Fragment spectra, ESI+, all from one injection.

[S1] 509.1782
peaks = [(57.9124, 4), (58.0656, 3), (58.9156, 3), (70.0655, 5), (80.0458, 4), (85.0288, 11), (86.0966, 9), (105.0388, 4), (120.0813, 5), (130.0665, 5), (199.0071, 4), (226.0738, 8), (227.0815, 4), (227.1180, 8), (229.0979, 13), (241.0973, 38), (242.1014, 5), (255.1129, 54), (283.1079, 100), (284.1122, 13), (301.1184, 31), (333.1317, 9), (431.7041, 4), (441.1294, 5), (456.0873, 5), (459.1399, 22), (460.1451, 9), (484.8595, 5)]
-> Low-mass fragments fit 120.0813 C8H10N+, 86.0966 C5H12N+, 85.0288 C4H5O2+, 70.0655 C4H8N+. Retention 182 s.

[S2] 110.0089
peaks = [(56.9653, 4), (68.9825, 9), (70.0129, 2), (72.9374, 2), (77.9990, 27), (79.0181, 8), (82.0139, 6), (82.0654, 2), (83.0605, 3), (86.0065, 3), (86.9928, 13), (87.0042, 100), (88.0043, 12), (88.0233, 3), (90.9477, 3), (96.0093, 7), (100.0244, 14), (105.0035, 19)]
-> Likely magnesium adduct ion: MgC3H4NO2+. Confidence 0.94. Retention 153 s.

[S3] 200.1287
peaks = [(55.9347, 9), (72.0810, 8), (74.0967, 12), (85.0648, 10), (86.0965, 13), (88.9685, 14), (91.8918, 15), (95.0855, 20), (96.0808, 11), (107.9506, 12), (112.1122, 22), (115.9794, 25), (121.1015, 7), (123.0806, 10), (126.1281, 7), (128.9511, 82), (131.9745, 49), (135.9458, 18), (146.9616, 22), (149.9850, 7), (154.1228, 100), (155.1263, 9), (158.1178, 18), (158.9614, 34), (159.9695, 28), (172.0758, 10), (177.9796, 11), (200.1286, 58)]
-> Ion C10H18NO3+, likely [M+H]+ of C10H17NO3; structure open. Some main peaks are unassigned, so the spectrum may be mixed. Retention 189 s.

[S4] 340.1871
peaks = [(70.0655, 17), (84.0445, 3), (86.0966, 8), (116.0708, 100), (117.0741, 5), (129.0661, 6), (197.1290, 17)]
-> [M+H]+ of C16H25N3O5; a weak lead is CCC(C)C(NC(=O)C1CCC(=O)N1)C(=O)N1CCCC1C(=O)O or something close to it. Confidence 0.60. Retention 159 s.
Possible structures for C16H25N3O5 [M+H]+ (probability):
CCC(C)C(NC(=O)C1CCC(=O)N1)C(=O)N1CCCC1C(=O)O: 0.60
CC(C)CC(NC(=O)C1CCC(=O)N1)C(=O)N1CCCC1C(=O)O: 0.11
something else: 0.29
Peak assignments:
197.1290 C10H17N2O2+
129.0661 C5H9N2O2+
116.0708 C5H10NO2+
86.0966 C5H12N+
70.0655 C4H8N+

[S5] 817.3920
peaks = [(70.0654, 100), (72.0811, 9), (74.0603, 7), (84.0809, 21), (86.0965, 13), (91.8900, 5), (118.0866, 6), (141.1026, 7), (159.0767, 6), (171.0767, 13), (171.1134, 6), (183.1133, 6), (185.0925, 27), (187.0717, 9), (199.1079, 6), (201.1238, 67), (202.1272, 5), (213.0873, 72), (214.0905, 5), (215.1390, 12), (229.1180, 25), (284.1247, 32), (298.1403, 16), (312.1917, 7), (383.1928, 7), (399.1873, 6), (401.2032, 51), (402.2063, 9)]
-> Best ion formula, uncertain: C34H57N8O15+. Confidence 0.50. Retention 153 s.
Peak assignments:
312.1917 C15H26N3O4+
298.1403 C13H20N3O5+
284.1247 C12H18N3O5+
229.1180 C10H17N2O4+
215.1390 C10H19N2O3+
213.0873 C9H13N2O4+
201.1238 C9H17N2O3+
199.1079 C9H15N2O3+
187.0717 C7H11N2O4+
185.0925 C8H13N2O3+
183.1133 C9H15N2O2+
171.1134 C8H15N2O2+
171.0767 C7H11N2O3+
159.0767 C6H11N2O3+
141.1026 C7H13N2O+
118.0866 C5H12NO2+
86.0965 C5H12N+
84.0809 C5H10N+
74.0603 C3H8NO+
72.0811 C4H10N+
70.0654 C4H8N+

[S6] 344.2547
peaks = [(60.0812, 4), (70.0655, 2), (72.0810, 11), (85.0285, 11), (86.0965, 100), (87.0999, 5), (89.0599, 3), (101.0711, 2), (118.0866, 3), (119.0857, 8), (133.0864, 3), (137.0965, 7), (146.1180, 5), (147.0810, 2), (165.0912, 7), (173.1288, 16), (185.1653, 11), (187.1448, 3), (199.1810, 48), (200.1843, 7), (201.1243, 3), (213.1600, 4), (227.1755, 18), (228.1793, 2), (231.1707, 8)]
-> [M+H]+ of C17H33N3O4; a weak lead is Leu-Ile-Val, CCC(C)C(NC(=O)C(N)CC(C)C)C(=O)NC(C(=O)O)C(C)C or something close to it. Confidence 0.51. Retention 164 s.
Peak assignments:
231.1707 C11H23N2O3+
227.1755 C12H23N2O2+
213.1600 C11H21N2O2+
199.1810 C11H23N2O+
185.1653 C10H21N2O+
173.1288 C8H17N2O2+
165.0912 C10H13O2+
146.1180 C7H16NO2+
137.0965 C9H13O+
119.0857 C9H11+
86.0965 C5H12N+
85.0285 C4H5O2+
72.0810 C4H10N+
60.0812 C3H10N+

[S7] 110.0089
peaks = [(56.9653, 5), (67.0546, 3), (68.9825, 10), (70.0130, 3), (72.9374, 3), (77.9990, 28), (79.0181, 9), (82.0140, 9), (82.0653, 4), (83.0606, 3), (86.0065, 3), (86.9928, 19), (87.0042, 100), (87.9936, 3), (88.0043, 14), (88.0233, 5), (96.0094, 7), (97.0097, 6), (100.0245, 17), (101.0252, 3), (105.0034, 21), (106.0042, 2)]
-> Likely magnesium adduct ion: MgC3H4NO2+. Confidence 0.94. Retention 177 s.

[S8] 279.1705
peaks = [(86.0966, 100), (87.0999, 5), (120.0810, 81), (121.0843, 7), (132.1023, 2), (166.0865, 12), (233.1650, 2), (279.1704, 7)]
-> [M+H]+ of C15H22N2O3; a weak lead is H-Leu-Phe-OH, CC(C)CC(N)C(=O)NC(Cc1ccccc1)C(=O)O or something close to it. Class: Carboxylic acids and derivatives. Confidence 0.53. Retention 157 s.
Possible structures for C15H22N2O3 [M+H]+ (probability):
H-Leu-Phe-OH, CC(C)CC(N)C(=O)NC(Cc1ccccc1)C(=O)O: 0.53
H-Ile-Phe, CCC(C)C(N)C(=O)NC(Cc1ccccc1)C(=O)O: 0.06
something else: 0.41
Peak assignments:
279.1704 C15H23N2O3+ precursor
166.0865 C9H12NO2+
120.0810 C8H10N+
86.0966 C5H12N+

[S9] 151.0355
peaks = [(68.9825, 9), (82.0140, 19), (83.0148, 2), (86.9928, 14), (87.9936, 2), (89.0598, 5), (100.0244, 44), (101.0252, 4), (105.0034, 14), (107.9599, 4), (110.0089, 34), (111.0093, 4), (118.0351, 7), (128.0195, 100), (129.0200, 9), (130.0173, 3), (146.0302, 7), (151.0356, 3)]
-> Likely magnesium adduct ion: MgC5H7N2O2+. Confidence 0.79. Retention 183 s.

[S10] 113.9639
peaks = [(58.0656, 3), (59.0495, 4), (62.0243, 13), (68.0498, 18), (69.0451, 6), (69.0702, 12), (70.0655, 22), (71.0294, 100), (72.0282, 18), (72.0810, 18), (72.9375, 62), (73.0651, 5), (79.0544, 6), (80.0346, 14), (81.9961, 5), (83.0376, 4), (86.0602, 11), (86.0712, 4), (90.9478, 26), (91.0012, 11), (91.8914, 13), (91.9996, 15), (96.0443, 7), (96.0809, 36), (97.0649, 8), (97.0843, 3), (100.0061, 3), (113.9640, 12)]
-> No annotation. Retention 184 s.

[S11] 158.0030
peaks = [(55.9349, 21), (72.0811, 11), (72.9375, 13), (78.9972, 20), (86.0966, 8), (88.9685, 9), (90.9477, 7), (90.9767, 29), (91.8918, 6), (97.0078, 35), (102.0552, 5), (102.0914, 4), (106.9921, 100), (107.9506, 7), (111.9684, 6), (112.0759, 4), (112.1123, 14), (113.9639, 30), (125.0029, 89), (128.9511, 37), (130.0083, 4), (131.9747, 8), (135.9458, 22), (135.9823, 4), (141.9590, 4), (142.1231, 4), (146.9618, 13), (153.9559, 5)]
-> Not annotated. Retention 197 s.

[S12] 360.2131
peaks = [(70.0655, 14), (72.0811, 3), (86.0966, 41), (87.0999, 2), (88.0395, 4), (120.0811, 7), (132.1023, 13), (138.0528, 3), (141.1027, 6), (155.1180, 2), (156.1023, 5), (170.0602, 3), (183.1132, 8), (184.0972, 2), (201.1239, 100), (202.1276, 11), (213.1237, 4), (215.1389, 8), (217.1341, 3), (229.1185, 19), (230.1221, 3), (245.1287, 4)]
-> [M+H]+ of C16H29N3O6; a weak lead is Asp-Leu-Ile, CCC(C)C(NC(=O)C(CC(C)C)NC(=O)C(N)CC(=O)O)C(=O)O or something close to it. Class: Polypeptides. Confidence 0.51. Retention 162 s.
Possible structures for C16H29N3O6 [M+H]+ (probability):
Asp-Ile-Ile, CCC(C)C(NC(=O)C(NC(=O)C(N)CC(=O)O)C(C)CC)C(=O)O: 0.11
Asp-Leu-Ile, CCC(C)C(NC(=O)C(CC(C)C)NC(=O)C(N)CC(=O)O)C(=O)O: 0.08
Asp-Leu-Leu, CC(C)CC(NC(=O)C(CC(C)C)NC(=O)C(N)CC(=O)O)C(=O)O: 0.07
Asp-Ile-Leu, CCC(C)C(NC(=O)C(N)CC(=O)O)C(=O)NC(CC(C)C)C(=O)O: 0.07
something else: 0.67
Peak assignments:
229.1185 C10H17N2O4+
215.1389 C10H19N2O3+
201.1239 C9H17N2O3+
183.1132 C9H15N2O2+
156.1023 C8H14NO2+
141.1027 C7H13N2O+
132.1023 C6H14NO2+
120.0811 C8H10N+
86.0966 C5H12N+
70.0655 C4H8N+

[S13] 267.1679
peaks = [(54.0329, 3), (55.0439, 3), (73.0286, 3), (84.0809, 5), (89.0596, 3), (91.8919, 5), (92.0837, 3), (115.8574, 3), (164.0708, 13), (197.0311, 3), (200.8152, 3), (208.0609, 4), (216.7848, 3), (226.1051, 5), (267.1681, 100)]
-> Low-mass fragments fit 89.0596 C4H9O2+, 84.0809 C5H10N+, 73.0286 C3H5O2+. Possible markers: 89.0596 (polyethylene glycol unit), 84.0809 (lysine or pipecolate immonium). Retention 155 s.

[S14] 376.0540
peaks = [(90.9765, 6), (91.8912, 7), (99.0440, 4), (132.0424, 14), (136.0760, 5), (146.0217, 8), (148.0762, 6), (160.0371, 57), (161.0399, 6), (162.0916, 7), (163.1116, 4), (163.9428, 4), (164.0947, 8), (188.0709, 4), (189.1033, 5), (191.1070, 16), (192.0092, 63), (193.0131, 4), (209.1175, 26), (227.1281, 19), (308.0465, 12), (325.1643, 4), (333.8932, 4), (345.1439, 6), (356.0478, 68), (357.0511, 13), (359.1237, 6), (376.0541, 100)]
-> Tentatively 4'-O-Demethyl pantoprazole sulfide, COc1c(CSc2nc3ccc(OC(F)F)cc3[nH]2)[nH]ccc1=O (C15H13F2N3O3S, [M+Na]+). Confidence 0.51. Retention 196 s.
Possible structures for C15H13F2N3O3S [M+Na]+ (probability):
4'-O-Demethyl pantoprazole sulfide, COc1c(CSc2nc3ccc(OC(F)F)cc3[nH]2)[nH]ccc1=O: 0.51
something else: 0.49
Peak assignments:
376.0541 C15H13F2N3NaO3S+ precursor
356.0478 C15H12FN3NaO3S+ (HF lost)
308.0465 C14H11N3NaO2S+ (CH2F2O lost)
189.1033 C11H13N2O+
188.0709 C11H10NO2+
164.0947 C9H12N2O+•
162.0916 C10H12NO+
160.0371 C7H7NNaO2+
136.0760 C8H10NO+
99.0440 C5H7O2+

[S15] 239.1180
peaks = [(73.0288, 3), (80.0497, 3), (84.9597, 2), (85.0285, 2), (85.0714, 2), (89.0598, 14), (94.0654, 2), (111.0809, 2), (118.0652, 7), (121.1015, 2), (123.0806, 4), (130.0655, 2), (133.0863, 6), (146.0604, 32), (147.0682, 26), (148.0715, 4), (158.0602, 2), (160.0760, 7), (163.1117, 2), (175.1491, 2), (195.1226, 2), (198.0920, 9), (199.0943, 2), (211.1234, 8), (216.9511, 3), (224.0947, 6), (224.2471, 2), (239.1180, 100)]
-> Ion C15H15N2O+, likely [M+H]+ of C15H14N2O; structure open. Confidence 0.89. Retention 196 s.
Possible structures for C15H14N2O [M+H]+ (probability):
1-methyl-3-(pyridin-4-ylmethyl)-3H-indol-2-one, CN1C(=O)C(Cc2ccncc2)c2ccccc21: 0.10
1-methyl-3-(pyridin-3-ylmethyl)-3H-indol-2-one, CN1C(=O)C(Cc2cccnc2)c2ccccc21: 0.03
something else: 0.87
Peak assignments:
239.1180 C15H15N2O+ precursor
224.0947 C14H12N2O+•
211.1234 C14H15N2+ (CO lost)
198.0920 C13H12NO+ (C2H3N lost)
160.0760 C10H10NO+ (C5H5N lost)
158.0602 C10H8NO+ (C5H7N lost)
147.0682 C9H9NO+•
146.0604 C9H8NO+ (C6H7N lost)
130.0655 C9H8N+
123.0806 C8H11O+
118.0652 C8H8N+
111.0809 C7H11O+
94.0654 C6H8N+
80.0497 C5H6N+

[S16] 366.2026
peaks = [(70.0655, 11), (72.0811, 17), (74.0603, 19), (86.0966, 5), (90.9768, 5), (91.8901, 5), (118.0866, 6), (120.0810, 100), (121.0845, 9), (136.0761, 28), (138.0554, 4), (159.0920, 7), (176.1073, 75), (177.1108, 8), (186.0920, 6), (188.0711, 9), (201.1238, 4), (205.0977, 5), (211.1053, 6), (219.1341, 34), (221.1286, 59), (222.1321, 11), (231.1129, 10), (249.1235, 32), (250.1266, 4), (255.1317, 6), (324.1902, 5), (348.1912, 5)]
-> [M+H]+ of C18H27N3O5; a weak lead is Phe-Thr-Val, CC(C)C(NC(=O)C(NC(=O)C(N)Cc1ccccc1)C(C)O)C(=O)O or something close to it. Class: Carboxylic acids and derivatives. Confidence 0.67. Retention 154 s.
Possible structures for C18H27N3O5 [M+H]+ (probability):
Phe-Thr-Val, CC(C)C(NC(=O)C(NC(=O)C(N)Cc1ccccc1)C(C)O)C(=O)O: 0.67
something else: 0.33
Peak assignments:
348.1912 C18H26N3O4+ (H2O lost)
249.1235 C13H17N2O3+
231.1129 C13H15N2O2+
221.1286 C12H17N2O2+
219.1341 C9H19N2O4+
205.0977 C11H13N2O2+
188.0711 C11H10NO2+
186.0920 C12H12NO+
176.1073 C11H14NO+
159.0920 C10H11N2+
138.0554 C7H8NO2+
136.0761 C8H10NO+
120.0810 C8H10N+
118.0866 C5H12NO2+
86.0966 C5H12N+
74.0603 C3H8NO+
72.0811 C4H10N+
70.0655 C4H8N+

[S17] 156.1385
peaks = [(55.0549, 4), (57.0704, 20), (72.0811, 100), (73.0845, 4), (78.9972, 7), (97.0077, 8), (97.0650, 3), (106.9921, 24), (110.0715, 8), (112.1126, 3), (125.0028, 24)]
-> Ion C9H18NO+, likely [M+H]+ of C9H17NO; structure open. Confidence 0.80. Retention 193 s.
Peak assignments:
72.0811 C4H10N+ (C5H8O lost)
57.0704 C4H9+ (C5H9NO lost)

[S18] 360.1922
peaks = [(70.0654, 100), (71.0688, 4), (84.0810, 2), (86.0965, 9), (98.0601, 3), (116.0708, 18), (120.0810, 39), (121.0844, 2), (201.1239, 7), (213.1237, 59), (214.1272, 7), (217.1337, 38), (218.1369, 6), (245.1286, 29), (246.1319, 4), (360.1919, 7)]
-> Likely Phe-Pro-Pro, NC(Cc1ccccc1)C(=O)N1CCCC1C(=O)N1CCCC1C(=O)O or a close isomer (C19H25N3O4, [M+H]+). Class: Polypeptides. Confidence 0.75. Retention 154 s.
Possible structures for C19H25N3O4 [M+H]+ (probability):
Phe-Pro-Pro, NC(Cc1ccccc1)C(=O)N1CCCC1C(=O)N1CCCC1C(=O)O: 0.75
something else: 0.25
Peak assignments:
360.1919 C19H26N3O4+ precursor
245.1286 C14H17N2O2+
217.1337 C13H17N2O+
213.1237 C10H17N2O3+
201.1239 C9H17N2O3+
120.0810 C8H10N+
116.0708 C5H10NO2+
86.0965 C5H12N+
70.0654 C4H8N+

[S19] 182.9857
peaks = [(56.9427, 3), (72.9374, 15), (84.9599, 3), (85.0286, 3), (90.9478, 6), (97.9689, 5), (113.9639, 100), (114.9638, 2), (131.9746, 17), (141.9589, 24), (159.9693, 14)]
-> Reads as inorganic or metal-containing ion. Confidence 0.80. Retention 168 s.

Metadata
Organism: Homo sapiens
Acquired on: Q Exactive
Study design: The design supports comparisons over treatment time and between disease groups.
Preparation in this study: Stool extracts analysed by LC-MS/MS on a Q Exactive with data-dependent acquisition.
Time: week 1
Material: feces
Clinical group: Crohn's disease
Study: Untargeted Metabolomics Samples UCSD
Keywords: untargeted metabolomics, LCMS
